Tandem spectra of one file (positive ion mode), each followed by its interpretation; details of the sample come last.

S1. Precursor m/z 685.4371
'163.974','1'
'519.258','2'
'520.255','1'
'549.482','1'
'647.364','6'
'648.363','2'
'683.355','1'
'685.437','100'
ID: Best ion formula, uncertain: C42H63NaO4P+. This ion alone may not settle the call. It comes off at 7.7 min.

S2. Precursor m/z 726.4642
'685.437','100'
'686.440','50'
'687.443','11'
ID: Tentative formulas, best first: C35H68NO14+ (score 0.09, explains 96%). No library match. It comes off at 8.4 min.

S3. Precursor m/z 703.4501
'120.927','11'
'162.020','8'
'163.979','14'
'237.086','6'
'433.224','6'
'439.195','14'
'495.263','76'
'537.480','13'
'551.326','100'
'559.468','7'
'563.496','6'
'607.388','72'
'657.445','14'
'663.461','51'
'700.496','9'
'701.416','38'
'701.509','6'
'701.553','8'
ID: Best ion formula, uncertain: C42H65NaO5P+. This scan alone may not settle the call. (p = 0.85). It comes off at 8.6 min.
Peak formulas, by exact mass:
  237.086: C7H19NaO5P+

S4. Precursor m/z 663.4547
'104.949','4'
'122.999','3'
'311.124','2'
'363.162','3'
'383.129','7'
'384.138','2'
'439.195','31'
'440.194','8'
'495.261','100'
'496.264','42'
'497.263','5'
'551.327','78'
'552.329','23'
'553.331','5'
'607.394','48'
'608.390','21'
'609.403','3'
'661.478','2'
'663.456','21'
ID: Best ion formula, uncertain: C42H64O4P+. This ion alone may not settle the call. It comes off at 8.5 min.

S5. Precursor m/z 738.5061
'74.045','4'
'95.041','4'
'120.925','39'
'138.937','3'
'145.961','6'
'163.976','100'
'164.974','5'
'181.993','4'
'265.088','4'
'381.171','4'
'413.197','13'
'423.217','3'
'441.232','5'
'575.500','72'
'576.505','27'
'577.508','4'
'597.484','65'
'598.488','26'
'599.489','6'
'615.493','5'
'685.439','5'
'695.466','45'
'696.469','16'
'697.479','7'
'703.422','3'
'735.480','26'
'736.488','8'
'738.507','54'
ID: A weak lead: PE 36:5, C41H72NO8P, [M+H]+. (p = 0.57). It comes off at 8.9 min.
Peak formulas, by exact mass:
  163.976: C3H3NO5P+
  615.493: C39H68O3P+
  695.466: C39H68O8P+ (loss of C2H5N)
  697.479: C39H70O8P+ (loss of C2H3N)
  738.507: C41H73NO8P+ (precursor)

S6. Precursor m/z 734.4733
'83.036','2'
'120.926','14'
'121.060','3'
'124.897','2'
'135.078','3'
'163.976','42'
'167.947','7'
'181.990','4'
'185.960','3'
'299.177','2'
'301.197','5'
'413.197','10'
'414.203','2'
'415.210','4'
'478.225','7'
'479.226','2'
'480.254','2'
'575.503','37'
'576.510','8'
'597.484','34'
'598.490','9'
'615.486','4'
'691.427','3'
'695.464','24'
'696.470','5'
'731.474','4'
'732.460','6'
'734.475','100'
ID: Tentative formulas, best first: C39H70NNaO8P+ (score 0.12, explains 86%). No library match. It comes off at 8.1 min.

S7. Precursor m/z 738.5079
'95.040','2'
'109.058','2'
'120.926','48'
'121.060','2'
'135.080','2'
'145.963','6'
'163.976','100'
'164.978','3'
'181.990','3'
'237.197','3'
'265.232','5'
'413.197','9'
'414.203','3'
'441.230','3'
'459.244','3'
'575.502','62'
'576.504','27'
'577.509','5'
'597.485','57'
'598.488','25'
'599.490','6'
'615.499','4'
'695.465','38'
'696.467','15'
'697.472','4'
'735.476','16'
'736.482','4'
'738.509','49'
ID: Probably PE 34:2, C39H74NO8P, as [M+Na]+. This ion alone may not settle the call. (p = 0.81). It comes off at 9.2 min.
Peak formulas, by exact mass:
  145.963: C3HNO4P+
  163.976: C3H3NO5P+
  597.485: C37H66NaO4+
  695.465: C37H69NaO8P+ (loss of C2H5N)
  738.509: C39H74NNaO8P+ (precursor)

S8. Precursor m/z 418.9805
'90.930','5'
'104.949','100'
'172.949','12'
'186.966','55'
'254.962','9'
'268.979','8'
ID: Reads as inorganic or metal-containing ion. (p = 0.80). It comes off at 9.4 min.

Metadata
Sample origin: Paenibacillus peoriae
MS platform: impact HD
Study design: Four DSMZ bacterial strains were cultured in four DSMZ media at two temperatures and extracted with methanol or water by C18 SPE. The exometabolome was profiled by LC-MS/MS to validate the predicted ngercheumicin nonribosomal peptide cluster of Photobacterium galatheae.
This injection: strain: DSM 8320; setting: growth temperature 30 C; extract: methanol; medium: DSMZ medium 514
Dataset: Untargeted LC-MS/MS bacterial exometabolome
